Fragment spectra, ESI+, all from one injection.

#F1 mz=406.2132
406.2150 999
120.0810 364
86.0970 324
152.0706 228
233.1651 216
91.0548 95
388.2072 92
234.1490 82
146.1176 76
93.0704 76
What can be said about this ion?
Small ions: 152.0706 C8H10NO2+, 146.1176 C7H16NO2+, 120.0810 C8H10N+, 93.0704 C7H9+. Commonly read as 120.0810 (phenylalanine immonium), though other structures fit. Eluted at 6.8 min.

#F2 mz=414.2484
181.1222 999 C11H17O2+
163.1116 260 C11H15O+
125.0599 156 C7H9O2+
329.1741 87 C20H25O4+ (loss of CH11NO3)
347.1860 79 C20H27O5+ (loss of CH9NO2)
311.1638 48 C20H23O3+
204.1746 43 C14H22N+
301.1805 43 C19H25O3+
361.2023 40
121.1013 37
Annotation?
Likely formula C21H32O7 ([M+NH4]+, ion C21H36NO7+). Eluted at 6.8 min.

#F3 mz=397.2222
181.1223 999 C11H17O2+
163.1117 288 C11H15O+
125.0599 175 C7H9O2+
347.1853 54 C20H27O5+ (loss of CH6O2)
329.1743 52 C20H25O4+ (loss of CH8O3)
83.0497 49 C5H7O+
149.0599 38
95.0496 34
109.0651 34
107.0858 30
What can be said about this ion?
Ion formula probably C21H33O7+. Eluted at 6.6 min.

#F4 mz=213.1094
213.1096 999 precursor
137.0961 389 C9H13O+ (loss of H5NaO3)
121.1013 248
139.0753 241 C8H11O2+ (loss of CH7NaO2)
195.1379 208
109.1015 206 C8H13+
149.1324 181
177.1273 179
111.0807 160 C7H11O+
107.0858 148 C8H11+
Which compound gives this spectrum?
Ion formula probably C9H18NaO4+. Eluted at 6.7 min.

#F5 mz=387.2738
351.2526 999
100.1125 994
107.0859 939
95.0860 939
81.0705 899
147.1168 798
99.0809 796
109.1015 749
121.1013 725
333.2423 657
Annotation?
Precursor loses 2 H2O to 351.2526, 3 H2O to 333.2423. Small ions: 147.1168 C11H15+, 109.1015 C8H13+, 107.0859 C8H11+, 100.1125 C6H14N+, 99.0809 C6H11O+, 95.0860 C7H11+. Eluted at 6.8 min.

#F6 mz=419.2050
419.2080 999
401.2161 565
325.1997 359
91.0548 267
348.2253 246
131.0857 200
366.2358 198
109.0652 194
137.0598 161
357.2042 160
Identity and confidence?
Small ions: 137.0598 C8H9O2+, 109.0652 C7H9O+. Eluted at 6.6 min.

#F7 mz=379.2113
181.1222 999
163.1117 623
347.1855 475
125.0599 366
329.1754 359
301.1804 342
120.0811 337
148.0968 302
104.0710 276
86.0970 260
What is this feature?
Precursor loses CH4O to 347.1855. Small ions: 163.1117 C11H15O+, 148.0968 C6H14NO3+, 125.0599 C7H9O2+, 120.0811 C8H10N+, 104.0710 C4H10NO2+. Commonly read as 120.0811 (phenylalanine immonium), though other structures fit. Eluted at 6.6 min.

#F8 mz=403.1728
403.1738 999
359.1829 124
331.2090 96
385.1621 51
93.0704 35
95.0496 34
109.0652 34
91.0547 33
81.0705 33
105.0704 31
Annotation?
Precursor loses H2O to 385.1621, CO2 to 359.1829. Small ions: 109.0652 C7H9O+, 105.0704 C8H9+, 95.0496 C6H7O+, 93.0704 C7H9+, 91.0547 C7H7+. Commonly read as 91.0547 (benzyl or tropylium), though other structures fit. Eluted at 6.6 min.

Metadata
Source given for the study: environmental samples
MS platform: Q Exactive
Preparation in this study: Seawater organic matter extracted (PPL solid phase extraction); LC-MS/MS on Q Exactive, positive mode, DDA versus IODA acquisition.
Method: IODA acquisition, positive mode
Material: seawater dissolved organic matter
Dataset: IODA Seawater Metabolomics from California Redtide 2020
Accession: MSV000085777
